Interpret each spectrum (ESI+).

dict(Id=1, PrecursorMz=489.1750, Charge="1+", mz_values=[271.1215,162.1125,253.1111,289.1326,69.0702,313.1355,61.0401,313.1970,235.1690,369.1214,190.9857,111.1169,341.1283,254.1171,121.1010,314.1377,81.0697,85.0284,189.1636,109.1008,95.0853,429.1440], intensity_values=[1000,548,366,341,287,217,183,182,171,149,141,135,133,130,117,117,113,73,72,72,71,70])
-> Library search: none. No confident formula. Fragments with one fitting formula: 162.1125 C7H16NO3+, 121.1010 C9H13+, 111.1169 C8H15+, 109.1008 C8H13+, 95.0853 C7H11+, 85.0284 C4H5O2+, 81.0697 C6H9+, 69.0702 C5H9+. Retention time: 4.0 min.

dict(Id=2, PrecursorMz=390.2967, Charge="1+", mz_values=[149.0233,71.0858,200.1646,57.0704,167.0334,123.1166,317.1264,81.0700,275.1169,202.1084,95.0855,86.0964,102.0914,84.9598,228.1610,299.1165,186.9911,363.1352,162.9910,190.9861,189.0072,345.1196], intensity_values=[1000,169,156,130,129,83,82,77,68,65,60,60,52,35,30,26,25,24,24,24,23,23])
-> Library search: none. No confident formula. Fragments with one fitting formula: 123.1166 C9H15+, 102.0914 C5H12NO+, 95.0855 C7H11+, 86.0964 C5H12N+, 81.0700 C6H9+, 71.0858 C5H11+, 57.0704 C4H9+. Retention time: 4.0 min.

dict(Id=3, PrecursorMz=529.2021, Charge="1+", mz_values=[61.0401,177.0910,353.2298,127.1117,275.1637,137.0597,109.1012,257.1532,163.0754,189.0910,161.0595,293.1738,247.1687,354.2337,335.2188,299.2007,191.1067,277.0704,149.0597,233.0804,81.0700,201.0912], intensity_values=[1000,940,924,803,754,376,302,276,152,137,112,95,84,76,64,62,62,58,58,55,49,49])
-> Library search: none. No confident formula. Fragments with one fitting formula: 127.1117 C8H15O+, 109.1012 C8H13+. Retention time: 4.1 min.

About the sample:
Sample origin: Homo sapiens
Mass spectrometer: Q Exactive
Study design: Urine from children with or without type 1 diabetes and with normal weight or overweight was profiled by untargeted LC-MS/MS. The dataset served as a test set for Ion Identity Molecular Networking. Solvent blanks were included.
Material: urine
Method: C18 RP-UHPLC, positive mode, Q Exactive
Project: IIN - Seed Urine Data
